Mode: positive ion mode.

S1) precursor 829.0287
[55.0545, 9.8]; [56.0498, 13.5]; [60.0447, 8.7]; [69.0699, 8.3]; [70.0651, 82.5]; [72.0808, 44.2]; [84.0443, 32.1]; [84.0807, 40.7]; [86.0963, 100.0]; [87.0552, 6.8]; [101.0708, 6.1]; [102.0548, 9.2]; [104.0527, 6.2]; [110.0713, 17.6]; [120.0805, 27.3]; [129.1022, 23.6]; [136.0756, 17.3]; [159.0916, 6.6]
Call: Small ions: 159.0916 C10H11N2+, 136.0756 C8H10NO+, 129.1022 C6H13N2O+, 120.0805 C8H10N+, 110.0713 C5H8N3+, 102.0548 C4H8NO2+, 101.0708 C4H9N2O+, 87.0552 C3H7N2O+, 86.0963 C5H12N+, 84.0807 C5H10N+, 84.0443 C4H6NO+, 72.0808 C4H10N+, 70.0651 C4H8N+, 69.0699 C5H9+, 60.0447 C2H6NO+, 56.0498 C3H6N+, 55.0545 C4H7+. Possible markers: 136.0756 (tyrosine immonium), 120.0805 (phenylalanine immonium), 110.0713 (histidine immonium). Formula: undetermined. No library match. Eluted at 311 s.

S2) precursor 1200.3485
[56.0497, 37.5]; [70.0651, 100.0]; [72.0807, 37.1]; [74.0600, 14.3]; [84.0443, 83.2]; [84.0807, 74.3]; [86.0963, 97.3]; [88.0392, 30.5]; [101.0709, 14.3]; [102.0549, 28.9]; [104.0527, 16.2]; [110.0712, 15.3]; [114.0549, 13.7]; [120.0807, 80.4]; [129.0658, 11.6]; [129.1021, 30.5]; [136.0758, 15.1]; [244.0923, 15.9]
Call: Small ions: 136.0758 C8H10NO+, 129.1021 C6H13N2O+, 129.0658 C5H9N2O2+, 120.0807 C8H10N+, 114.0549 C5H8NO2+, 110.0712 C5H8N3+, 102.0549 C4H8NO2+, 101.0709 C4H9N2O+, 88.0392 C3H6NO2+, 86.0963 C5H12N+, 84.0807 C5H10N+, 84.0443 C4H6NO+, 74.0600 C3H8NO+, 72.0807 C4H10N+, 70.0651 C4H8N+, 56.0497 C3H6N+. Possible markers: 136.0758 (tyrosine immonium), 120.0807 (phenylalanine immonium), 110.0712 (histidine immonium). Formula: undetermined. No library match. Eluted at 307 s.

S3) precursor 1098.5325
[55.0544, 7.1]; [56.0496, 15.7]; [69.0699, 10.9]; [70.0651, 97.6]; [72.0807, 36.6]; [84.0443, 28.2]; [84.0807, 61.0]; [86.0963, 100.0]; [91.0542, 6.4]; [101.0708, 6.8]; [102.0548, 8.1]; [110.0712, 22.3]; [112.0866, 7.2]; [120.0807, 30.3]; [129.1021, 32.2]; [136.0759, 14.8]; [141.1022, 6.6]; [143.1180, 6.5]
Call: Small ions: 143.1180 C7H15N2O+, 141.1022 C7H13N2O+, 136.0759 C8H10NO+, 129.1021 C6H13N2O+, 120.0807 C8H10N+, 112.0866 C5H10N3+, 110.0712 C5H8N3+, 102.0548 C4H8NO2+, 101.0708 C4H9N2O+, 91.0542 C7H7+, 86.0963 C5H12N+, 84.0807 C5H10N+, 84.0443 C4H6NO+, 72.0807 C4H10N+, 70.0651 C4H8N+, 69.0699 C5H9+, 56.0496 C3H6N+, 55.0544 C4H7+. Possible markers: 120.0807 (phenylalanine immonium), 110.0712 (histidine immonium), 86.0963 (leucine or isoleucine immonium). Formula: undetermined. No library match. Eluted at 307 s.

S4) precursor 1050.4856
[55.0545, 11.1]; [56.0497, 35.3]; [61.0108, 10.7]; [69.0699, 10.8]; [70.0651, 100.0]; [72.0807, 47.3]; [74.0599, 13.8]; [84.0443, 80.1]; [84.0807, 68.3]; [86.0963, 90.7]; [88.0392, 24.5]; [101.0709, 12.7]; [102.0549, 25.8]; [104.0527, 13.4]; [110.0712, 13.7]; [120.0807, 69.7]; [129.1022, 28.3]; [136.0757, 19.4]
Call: Small ions: 136.0757 C8H10NO+, 129.1022 C6H13N2O+, 120.0807 C8H10N+, 110.0712 C5H8N3+, 102.0549 C4H8NO2+, 101.0709 C4H9N2O+, 88.0392 C3H6NO2+, 86.0963 C5H12N+, 84.0807 C5H10N+, 84.0443 C4H6NO+, 74.0599 C3H8NO+, 72.0807 C4H10N+, 70.0651 C4H8N+, 69.0699 C5H9+, 56.0497 C3H6N+, 55.0545 C4H7+. Possible markers: 136.0757 (tyrosine immonium), 120.0807 (phenylalanine immonium), 86.0963 (leucine or isoleucine immonium). Formula: undetermined. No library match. Eluted at 308 s.

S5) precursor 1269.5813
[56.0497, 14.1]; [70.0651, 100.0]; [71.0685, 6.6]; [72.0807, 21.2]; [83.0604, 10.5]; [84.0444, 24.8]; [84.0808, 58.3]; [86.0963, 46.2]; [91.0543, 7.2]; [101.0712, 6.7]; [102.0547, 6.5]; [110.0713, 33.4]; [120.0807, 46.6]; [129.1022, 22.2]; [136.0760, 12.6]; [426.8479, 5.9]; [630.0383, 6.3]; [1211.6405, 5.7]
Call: Small ions: 136.0760 C8H10NO+, 129.1022 C6H13N2O+, 120.0807 C8H10N+, 110.0713 C5H8N3+, 102.0547 C4H8NO2+, 101.0712 C4H9N2O+, 91.0543 C7H7+, 86.0963 C5H12N+, 84.0808 C5H10N+, 84.0444 C4H6NO+, 83.0604 C4H7N2+, 72.0807 C4H10N+, 70.0651 C4H8N+, 56.0497 C3H6N+. Possible markers: 120.0807 (phenylalanine immonium), 110.0713 (histidine immonium), 86.0963 (leucine or isoleucine immonium). Formula: undetermined. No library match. Eluted at 309 s.

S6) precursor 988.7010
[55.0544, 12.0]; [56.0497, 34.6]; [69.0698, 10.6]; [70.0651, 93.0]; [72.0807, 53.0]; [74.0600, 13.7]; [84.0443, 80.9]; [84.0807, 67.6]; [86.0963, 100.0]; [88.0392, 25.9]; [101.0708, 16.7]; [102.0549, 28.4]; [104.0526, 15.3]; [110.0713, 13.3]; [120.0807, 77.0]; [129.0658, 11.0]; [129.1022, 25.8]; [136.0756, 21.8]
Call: Small ions: 136.0756 C8H10NO+, 129.1022 C6H13N2O+, 129.0658 C5H9N2O2+, 120.0807 C8H10N+, 110.0713 C5H8N3+, 102.0549 C4H8NO2+, 101.0708 C4H9N2O+, 88.0392 C3H6NO2+, 86.0963 C5H12N+, 84.0807 C5H10N+, 84.0443 C4H6NO+, 74.0600 C3H8NO+, 72.0807 C4H10N+, 70.0651 C4H8N+, 69.0698 C5H9+, 56.0497 C3H6N+, 55.0544 C4H7+. Possible markers: 136.0756 (tyrosine immonium), 120.0807 (phenylalanine immonium), 86.0963 (leucine or isoleucine immonium). Formula: undetermined. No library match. Eluted at 310 s.

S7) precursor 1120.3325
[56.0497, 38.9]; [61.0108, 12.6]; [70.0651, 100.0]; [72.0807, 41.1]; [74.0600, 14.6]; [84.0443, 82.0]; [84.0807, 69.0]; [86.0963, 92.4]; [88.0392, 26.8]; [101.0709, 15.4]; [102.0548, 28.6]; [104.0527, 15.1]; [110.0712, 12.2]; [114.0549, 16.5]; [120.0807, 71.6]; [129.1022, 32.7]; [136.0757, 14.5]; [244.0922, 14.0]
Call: Small ions: 136.0757 C8H10NO+, 129.1022 C6H13N2O+, 120.0807 C8H10N+, 114.0549 C5H8NO2+, 110.0712 C5H8N3+, 102.0548 C4H8NO2+, 101.0709 C4H9N2O+, 88.0392 C3H6NO2+, 86.0963 C5H12N+, 84.0807 C5H10N+, 84.0443 C4H6NO+, 74.0600 C3H8NO+, 72.0807 C4H10N+, 70.0651 C4H8N+, 56.0497 C3H6N+. Possible markers: 120.0807 (phenylalanine immonium), 86.0963 (leucine or isoleucine immonium), 84.0807 (lysine or pipecolate immonium). Formula: undetermined. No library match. Eluted at 310 s.

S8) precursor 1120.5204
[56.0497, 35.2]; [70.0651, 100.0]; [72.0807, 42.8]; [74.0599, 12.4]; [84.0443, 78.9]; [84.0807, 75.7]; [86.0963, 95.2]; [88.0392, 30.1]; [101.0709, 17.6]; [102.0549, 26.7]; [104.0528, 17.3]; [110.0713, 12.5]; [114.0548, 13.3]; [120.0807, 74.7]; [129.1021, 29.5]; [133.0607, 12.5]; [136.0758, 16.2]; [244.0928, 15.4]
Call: Small ions: 136.0758 C8H10NO+, 129.1021 C6H13N2O+, 120.0807 C8H10N+, 114.0548 C5H8NO2+, 110.0713 C5H8N3+, 102.0549 C4H8NO2+, 101.0709 C4H9N2O+, 88.0392 C3H6NO2+, 86.0963 C5H12N+, 84.0807 C5H10N+, 84.0443 C4H6NO+, 74.0599 C3H8NO+, 72.0807 C4H10N+, 70.0651 C4H8N+, 56.0497 C3H6N+. Possible markers: 136.0758 (tyrosine immonium), 120.0807 (phenylalanine immonium), 86.0963 (leucine or isoleucine immonium). Formula: undetermined. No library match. Eluted at 309 s.

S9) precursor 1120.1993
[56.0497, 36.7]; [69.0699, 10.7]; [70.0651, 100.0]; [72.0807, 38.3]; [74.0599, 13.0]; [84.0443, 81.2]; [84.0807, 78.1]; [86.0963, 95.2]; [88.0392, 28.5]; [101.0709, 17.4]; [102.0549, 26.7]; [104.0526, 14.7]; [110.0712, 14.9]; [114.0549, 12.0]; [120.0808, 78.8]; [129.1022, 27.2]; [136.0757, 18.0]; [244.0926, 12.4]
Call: Small ions: 136.0757 C8H10NO+, 129.1022 C6H13N2O+, 120.0808 C8H10N+, 114.0549 C5H8NO2+, 110.0712 C5H8N3+, 102.0549 C4H8NO2+, 101.0709 C4H9N2O+, 88.0392 C3H6NO2+, 86.0963 C5H12N+, 84.0807 C5H10N+, 84.0443 C4H6NO+, 74.0599 C3H8NO+, 72.0807 C4H10N+, 70.0651 C4H8N+, 69.0699 C5H9+, 56.0497 C3H6N+. Possible markers: 136.0757 (tyrosine immonium), 120.0808 (phenylalanine immonium), 86.0963 (leucine or isoleucine immonium). Formula: undetermined. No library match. Eluted at 311 s.

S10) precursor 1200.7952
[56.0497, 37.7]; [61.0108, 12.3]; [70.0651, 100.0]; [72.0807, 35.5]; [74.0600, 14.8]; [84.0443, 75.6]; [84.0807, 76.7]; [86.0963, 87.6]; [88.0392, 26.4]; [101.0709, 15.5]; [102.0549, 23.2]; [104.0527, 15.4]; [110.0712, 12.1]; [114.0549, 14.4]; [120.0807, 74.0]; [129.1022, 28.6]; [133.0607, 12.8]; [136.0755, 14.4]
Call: Small ions: 136.0755 C8H10NO+, 129.1022 C6H13N2O+, 120.0807 C8H10N+, 114.0549 C5H8NO2+, 110.0712 C5H8N3+, 102.0549 C4H8NO2+, 101.0709 C4H9N2O+, 88.0392 C3H6NO2+, 86.0963 C5H12N+, 84.0807 C5H10N+, 84.0443 C4H6NO+, 74.0600 C3H8NO+, 72.0807 C4H10N+, 70.0651 C4H8N+, 56.0497 C3H6N+. Possible markers: 120.0807 (phenylalanine immonium), 86.0963 (leucine or isoleucine immonium), 84.0807 (lysine or pipecolate immonium). Formula: undetermined. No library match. Eluted at 308 s.

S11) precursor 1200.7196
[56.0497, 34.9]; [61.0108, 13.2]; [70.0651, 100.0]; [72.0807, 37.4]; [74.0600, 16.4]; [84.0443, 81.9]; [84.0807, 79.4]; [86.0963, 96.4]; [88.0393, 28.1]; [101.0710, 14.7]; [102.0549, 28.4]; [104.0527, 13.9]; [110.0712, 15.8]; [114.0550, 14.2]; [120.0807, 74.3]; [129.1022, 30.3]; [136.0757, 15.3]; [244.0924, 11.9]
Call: Small ions: 136.0757 C8H10NO+, 129.1022 C6H13N2O+, 120.0807 C8H10N+, 114.0550 C5H8NO2+, 110.0712 C5H8N3+, 102.0549 C4H8NO2+, 101.0710 C4H9N2O+, 88.0393 C3H6NO2+, 86.0963 C5H12N+, 84.0807 C5H10N+, 84.0443 C4H6NO+, 74.0600 C3H8NO+, 72.0807 C4H10N+, 70.0651 C4H8N+, 56.0497 C3H6N+. Possible markers: 136.0757 (tyrosine immonium), 120.0807 (phenylalanine immonium), 110.0712 (histidine immonium). Formula: undetermined. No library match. Eluted at 309 s.

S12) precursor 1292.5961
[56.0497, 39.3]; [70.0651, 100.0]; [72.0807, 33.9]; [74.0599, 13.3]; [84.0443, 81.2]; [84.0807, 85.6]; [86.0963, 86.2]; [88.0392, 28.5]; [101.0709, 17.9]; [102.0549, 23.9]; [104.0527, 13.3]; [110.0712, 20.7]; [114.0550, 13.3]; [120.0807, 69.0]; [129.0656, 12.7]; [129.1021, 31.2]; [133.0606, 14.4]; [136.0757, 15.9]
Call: Small ions: 136.0757 C8H10NO+, 129.1021 C6H13N2O+, 129.0656 C5H9N2O2+, 120.0807 C8H10N+, 114.0550 C5H8NO2+, 110.0712 C5H8N3+, 102.0549 C4H8NO2+, 101.0709 C4H9N2O+, 88.0392 C3H6NO2+, 86.0963 C5H12N+, 84.0807 C5H10N+, 84.0443 C4H6NO+, 74.0599 C3H8NO+, 72.0807 C4H10N+, 70.0651 C4H8N+, 56.0497 C3H6N+. Possible markers: 136.0757 (tyrosine immonium), 120.0807 (phenylalanine immonium), 110.0712 (histidine immonium). Formula: undetermined. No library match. Eluted at 310 s.

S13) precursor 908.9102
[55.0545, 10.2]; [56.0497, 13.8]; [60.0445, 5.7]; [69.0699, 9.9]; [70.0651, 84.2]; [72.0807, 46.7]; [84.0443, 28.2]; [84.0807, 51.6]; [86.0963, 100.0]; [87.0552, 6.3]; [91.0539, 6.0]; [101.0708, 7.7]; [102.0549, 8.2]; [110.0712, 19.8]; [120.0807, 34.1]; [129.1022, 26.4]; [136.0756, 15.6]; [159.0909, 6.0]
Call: Small ions: 136.0756 C8H10NO+, 129.1022 C6H13N2O+, 120.0807 C8H10N+, 110.0712 C5H8N3+, 102.0549 C4H8NO2+, 101.0708 C4H9N2O+, 91.0539 C7H7+, 87.0552 C3H7N2O+, 86.0963 C5H12N+, 84.0807 C5H10N+, 84.0443 C4H6NO+, 72.0807 C4H10N+, 70.0651 C4H8N+, 69.0699 C5H9+, 60.0445 C2H6NO+, 56.0497 C3H6N+, 55.0545 C4H7+. Possible markers: 136.0756 (tyrosine immonium), 120.0807 (phenylalanine immonium), 110.0712 (histidine immonium). Formula: undetermined. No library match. Eluted at 310 s.

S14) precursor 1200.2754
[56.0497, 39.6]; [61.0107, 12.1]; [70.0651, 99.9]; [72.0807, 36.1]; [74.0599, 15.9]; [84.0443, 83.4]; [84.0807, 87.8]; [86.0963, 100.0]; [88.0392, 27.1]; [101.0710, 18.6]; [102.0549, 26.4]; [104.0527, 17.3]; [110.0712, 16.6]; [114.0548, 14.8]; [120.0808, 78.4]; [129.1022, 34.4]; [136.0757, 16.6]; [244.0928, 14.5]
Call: Small ions: 136.0757 C8H10NO+, 129.1022 C6H13N2O+, 120.0808 C8H10N+, 114.0548 C5H8NO2+, 110.0712 C5H8N3+, 102.0549 C4H8NO2+, 101.0710 C4H9N2O+, 88.0392 C3H6NO2+, 86.0963 C5H12N+, 84.0807 C5H10N+, 84.0443 C4H6NO+, 74.0599 C3H8NO+, 72.0807 C4H10N+, 70.0651 C4H8N+, 56.0497 C3H6N+. Possible markers: 136.0757 (tyrosine immonium), 120.0808 (phenylalanine immonium), 110.0712 (histidine immonium). Formula: undetermined. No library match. Eluted at 309 s.

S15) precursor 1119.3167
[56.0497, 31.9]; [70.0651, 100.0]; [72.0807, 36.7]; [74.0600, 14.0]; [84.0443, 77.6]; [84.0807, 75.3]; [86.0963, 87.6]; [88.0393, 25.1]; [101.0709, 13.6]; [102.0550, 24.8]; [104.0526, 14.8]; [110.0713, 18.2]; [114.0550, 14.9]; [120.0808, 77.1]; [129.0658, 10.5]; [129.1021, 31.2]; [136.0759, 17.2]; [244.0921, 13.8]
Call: Small ions: 136.0759 C8H10NO+, 129.1021 C6H13N2O+, 129.0658 C5H9N2O2+, 120.0808 C8H10N+, 114.0550 C5H8NO2+, 110.0713 C5H8N3+, 102.0550 C4H8NO2+, 101.0709 C4H9N2O+, 88.0393 C3H6NO2+, 86.0963 C5H12N+, 84.0807 C5H10N+, 84.0443 C4H6NO+, 74.0600 C3H8NO+, 72.0807 C4H10N+, 70.0651 C4H8N+, 56.0497 C3H6N+. Possible markers: 136.0759 (tyrosine immonium), 120.0808 (phenylalanine immonium), 110.0713 (histidine immonium). Formula: undetermined. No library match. Eluted at 308 s.

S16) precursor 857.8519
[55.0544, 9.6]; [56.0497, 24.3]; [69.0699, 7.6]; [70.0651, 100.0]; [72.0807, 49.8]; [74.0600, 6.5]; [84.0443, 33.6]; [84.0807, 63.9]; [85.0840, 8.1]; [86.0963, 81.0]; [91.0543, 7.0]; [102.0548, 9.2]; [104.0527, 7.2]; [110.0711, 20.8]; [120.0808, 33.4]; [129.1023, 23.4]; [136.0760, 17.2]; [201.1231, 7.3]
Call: Small ions: 136.0760 C8H10NO+, 129.1023 C6H13N2O+, 120.0808 C8H10N+, 110.0711 C5H8N3+, 102.0548 C4H8NO2+, 91.0543 C7H7+, 86.0963 C5H12N+, 84.0807 C5H10N+, 84.0443 C4H6NO+, 74.0600 C3H8NO+, 72.0807 C4H10N+, 70.0651 C4H8N+, 69.0699 C5H9+, 56.0497 C3H6N+, 55.0544 C4H7+. Possible markers: 136.0760 (tyrosine immonium), 120.0808 (phenylalanine immonium), 110.0711 (histidine immonium). Formula: undetermined. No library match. Eluted at 307 s.

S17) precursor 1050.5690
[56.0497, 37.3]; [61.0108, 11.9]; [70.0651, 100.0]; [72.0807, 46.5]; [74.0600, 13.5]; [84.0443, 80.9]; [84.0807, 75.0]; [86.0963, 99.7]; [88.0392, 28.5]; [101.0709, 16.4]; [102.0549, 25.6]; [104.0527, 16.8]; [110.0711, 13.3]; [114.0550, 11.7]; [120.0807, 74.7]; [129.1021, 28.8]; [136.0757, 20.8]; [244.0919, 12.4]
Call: Small ions: 136.0757 C8H10NO+, 129.1021 C6H13N2O+, 120.0807 C8H10N+, 114.0550 C5H8NO2+, 110.0711 C5H8N3+, 102.0549 C4H8NO2+, 101.0709 C4H9N2O+, 88.0392 C3H6NO2+, 86.0963 C5H12N+, 84.0807 C5H10N+, 84.0443 C4H6NO+, 74.0600 C3H8NO+, 72.0807 C4H10N+, 70.0651 C4H8N+, 56.0497 C3H6N+. Possible markers: 136.0757 (tyrosine immonium), 120.0807 (phenylalanine immonium), 86.0963 (leucine or isoleucine immonium). Formula: undetermined. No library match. Eluted at 309 s.

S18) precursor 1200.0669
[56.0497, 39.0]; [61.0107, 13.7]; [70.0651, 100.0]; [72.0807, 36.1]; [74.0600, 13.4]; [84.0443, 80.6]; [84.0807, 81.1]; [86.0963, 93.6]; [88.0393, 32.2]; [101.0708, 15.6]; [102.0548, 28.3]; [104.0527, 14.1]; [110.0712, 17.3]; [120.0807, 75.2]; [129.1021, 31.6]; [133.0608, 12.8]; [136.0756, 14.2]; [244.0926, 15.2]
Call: Small ions: 136.0756 C8H10NO+, 129.1021 C6H13N2O+, 120.0807 C8H10N+, 110.0712 C5H8N3+, 102.0548 C4H8NO2+, 101.0708 C4H9N2O+, 88.0393 C3H6NO2+, 86.0963 C5H12N+, 84.0807 C5H10N+, 84.0443 C4H6NO+, 74.0600 C3H8NO+, 72.0807 C4H10N+, 70.0651 C4H8N+, 56.0497 C3H6N+. Possible markers: 120.0807 (phenylalanine immonium), 110.0712 (histidine immonium), 86.0963 (leucine or isoleucine immonium). Formula: undetermined. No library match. Eluted at 310 s.

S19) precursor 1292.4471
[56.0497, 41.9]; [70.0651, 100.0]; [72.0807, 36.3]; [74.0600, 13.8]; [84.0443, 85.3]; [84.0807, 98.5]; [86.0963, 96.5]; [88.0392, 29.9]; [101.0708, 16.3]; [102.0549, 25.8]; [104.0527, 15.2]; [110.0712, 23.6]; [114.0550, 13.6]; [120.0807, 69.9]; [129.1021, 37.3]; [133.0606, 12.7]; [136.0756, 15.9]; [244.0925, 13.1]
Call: Small ions: 136.0756 C8H10NO+, 129.1021 C6H13N2O+, 120.0807 C8H10N+, 114.0550 C5H8NO2+, 110.0712 C5H8N3+, 102.0549 C4H8NO2+, 101.0708 C4H9N2O+, 88.0392 C3H6NO2+, 86.0963 C5H12N+, 84.0807 C5H10N+, 84.0443 C4H6NO+, 74.0600 C3H8NO+, 72.0807 C4H10N+, 70.0651 C4H8N+, 56.0497 C3H6N+. Possible markers: 136.0756 (tyrosine immonium), 120.0807 (phenylalanine immonium), 110.0712 (histidine immonium). Formula: undetermined. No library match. Eluted at 310 s.

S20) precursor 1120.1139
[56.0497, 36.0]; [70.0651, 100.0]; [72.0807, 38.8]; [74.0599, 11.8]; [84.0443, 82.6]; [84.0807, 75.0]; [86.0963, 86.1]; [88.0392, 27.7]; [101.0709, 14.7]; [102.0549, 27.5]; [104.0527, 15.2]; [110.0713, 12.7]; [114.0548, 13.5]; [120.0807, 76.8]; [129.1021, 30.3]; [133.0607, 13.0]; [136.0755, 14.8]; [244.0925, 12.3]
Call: Small ions: 136.0755 C8H10NO+, 129.1021 C6H13N2O+, 120.0807 C8H10N+, 114.0548 C5H8NO2+, 110.0713 C5H8N3+, 102.0549 C4H8NO2+, 101.0709 C4H9N2O+, 88.0392 C3H6NO2+, 86.0963 C5H12N+, 84.0807 C5H10N+, 84.0443 C4H6NO+, 74.0599 C3H8NO+, 72.0807 C4H10N+, 70.0651 C4H8N+, 56.0497 C3H6N+. Possible markers: 120.0807 (phenylalanine immonium), 86.0963 (leucine or isoleucine immonium), 84.0807 (lysine or pipecolate immonium). Formula: undetermined. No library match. Eluted at 308 s.

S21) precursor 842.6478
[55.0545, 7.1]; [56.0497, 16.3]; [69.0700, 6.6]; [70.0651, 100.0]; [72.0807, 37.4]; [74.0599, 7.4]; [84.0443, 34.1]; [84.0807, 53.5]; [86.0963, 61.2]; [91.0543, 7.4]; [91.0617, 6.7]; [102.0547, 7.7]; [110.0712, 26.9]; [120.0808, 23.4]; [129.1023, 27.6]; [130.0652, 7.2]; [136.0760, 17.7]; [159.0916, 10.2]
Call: Small ions: 159.0916 C10H11N2+, 136.0760 C8H10NO+, 130.0652 C9H8N+, 129.1023 C6H13N2O+, 120.0808 C8H10N+, 110.0712 C5H8N3+, 102.0547 C4H8NO2+, 91.0543 C7H7+, 86.0963 C5H12N+, 84.0807 C5H10N+, 84.0443 C4H6NO+, 74.0599 C3H8NO+, 72.0807 C4H10N+, 70.0651 C4H8N+, 69.0700 C5H9+, 56.0497 C3H6N+, 55.0545 C4H7+. Possible markers: 136.0760 (tyrosine immonium), 120.0808 (phenylalanine immonium), 110.0712 (histidine immonium). Formula: undetermined. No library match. Eluted at 307 s.

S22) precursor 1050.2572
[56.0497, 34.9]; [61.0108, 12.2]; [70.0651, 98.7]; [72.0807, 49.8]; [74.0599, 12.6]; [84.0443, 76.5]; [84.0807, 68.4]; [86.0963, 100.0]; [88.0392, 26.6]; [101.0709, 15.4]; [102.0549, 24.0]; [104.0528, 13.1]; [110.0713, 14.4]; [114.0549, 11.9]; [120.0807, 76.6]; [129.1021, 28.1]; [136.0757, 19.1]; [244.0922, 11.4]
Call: Small ions: 136.0757 C8H10NO+, 129.1021 C6H13N2O+, 120.0807 C8H10N+, 114.0549 C5H8NO2+, 110.0713 C5H8N3+, 102.0549 C4H8NO2+, 101.0709 C4H9N2O+, 88.0392 C3H6NO2+, 86.0963 C5H12N+, 84.0807 C5H10N+, 84.0443 C4H6NO+, 74.0599 C3H8NO+, 72.0807 C4H10N+, 70.0651 C4H8N+, 56.0497 C3H6N+. Possible markers: 136.0757 (tyrosine immonium), 120.0807 (phenylalanine immonium), 86.0963 (leucine or isoleucine immonium). Formula: undetermined. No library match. Eluted at 310 s.

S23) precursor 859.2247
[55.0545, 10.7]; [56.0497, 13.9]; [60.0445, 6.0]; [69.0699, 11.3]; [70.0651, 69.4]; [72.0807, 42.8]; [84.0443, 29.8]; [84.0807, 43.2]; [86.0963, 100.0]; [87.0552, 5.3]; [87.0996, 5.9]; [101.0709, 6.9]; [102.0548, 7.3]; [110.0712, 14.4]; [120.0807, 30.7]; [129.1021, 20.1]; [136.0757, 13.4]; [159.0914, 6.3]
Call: Small ions: 159.0914 C10H11N2+, 136.0757 C8H10NO+, 129.1021 C6H13N2O+, 120.0807 C8H10N+, 110.0712 C5H8N3+, 102.0548 C4H8NO2+, 101.0709 C4H9N2O+, 87.0552 C3H7N2O+, 86.0963 C5H12N+, 84.0807 C5H10N+, 84.0443 C4H6NO+, 72.0807 C4H10N+, 70.0651 C4H8N+, 69.0699 C5H9+, 60.0445 C2H6NO+, 56.0497 C3H6N+, 55.0545 C4H7+. Possible markers: 120.0807 (phenylalanine immonium), 86.0963 (leucine or isoleucine immonium), 84.0807 (lysine or pipecolate immonium). Formula: undetermined. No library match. Eluted at 307 s.

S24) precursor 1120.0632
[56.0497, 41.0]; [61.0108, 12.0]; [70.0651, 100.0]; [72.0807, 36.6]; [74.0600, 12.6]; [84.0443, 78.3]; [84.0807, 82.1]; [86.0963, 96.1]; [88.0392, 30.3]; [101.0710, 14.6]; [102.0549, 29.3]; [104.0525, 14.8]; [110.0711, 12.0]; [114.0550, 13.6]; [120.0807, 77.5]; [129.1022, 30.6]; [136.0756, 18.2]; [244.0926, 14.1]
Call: Small ions: 136.0756 C8H10NO+, 129.1022 C6H13N2O+, 120.0807 C8H10N+, 114.0550 C5H8NO2+, 110.0711 C5H8N3+, 102.0549 C4H8NO2+, 101.0710 C4H9N2O+, 88.0392 C3H6NO2+, 86.0963 C5H12N+, 84.0807 C5H10N+, 84.0443 C4H6NO+, 74.0600 C3H8NO+, 72.0807 C4H10N+, 70.0651 C4H8N+, 56.0497 C3H6N+. Possible markers: 136.0756 (tyrosine immonium), 120.0807 (phenylalanine immonium), 86.0963 (leucine or isoleucine immonium). Formula: undetermined. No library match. Eluted at 311 s.

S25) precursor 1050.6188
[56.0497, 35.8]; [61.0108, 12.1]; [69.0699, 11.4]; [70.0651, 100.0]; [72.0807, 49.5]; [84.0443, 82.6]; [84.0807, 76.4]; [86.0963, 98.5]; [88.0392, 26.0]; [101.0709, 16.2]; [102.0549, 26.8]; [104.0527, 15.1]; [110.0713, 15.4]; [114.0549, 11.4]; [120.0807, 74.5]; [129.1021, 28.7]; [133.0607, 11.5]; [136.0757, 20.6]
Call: Small ions: 136.0757 C8H10NO+, 129.1021 C6H13N2O+, 120.0807 C8H10N+, 114.0549 C5H8NO2+, 110.0713 C5H8N3+, 102.0549 C4H8NO2+, 101.0709 C4H9N2O+, 88.0392 C3H6NO2+, 86.0963 C5H12N+, 84.0807 C5H10N+, 84.0443 C4H6NO+, 72.0807 C4H10N+, 70.0651 C4H8N+, 69.0699 C5H9+, 56.0497 C3H6N+. Possible markers: 136.0757 (tyrosine immonium), 120.0807 (phenylalanine immonium), 110.0713 (histidine immonium). Formula: undetermined. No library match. Eluted at 307 s.

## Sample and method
Organism: Mus musculus
Mass spectrometer: Q Exactive
Preparation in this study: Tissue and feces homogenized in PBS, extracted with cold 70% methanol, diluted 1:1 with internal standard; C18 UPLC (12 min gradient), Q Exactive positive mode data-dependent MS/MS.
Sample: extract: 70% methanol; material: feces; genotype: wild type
Data set: BAAT knockout mouse metabolome
Accession: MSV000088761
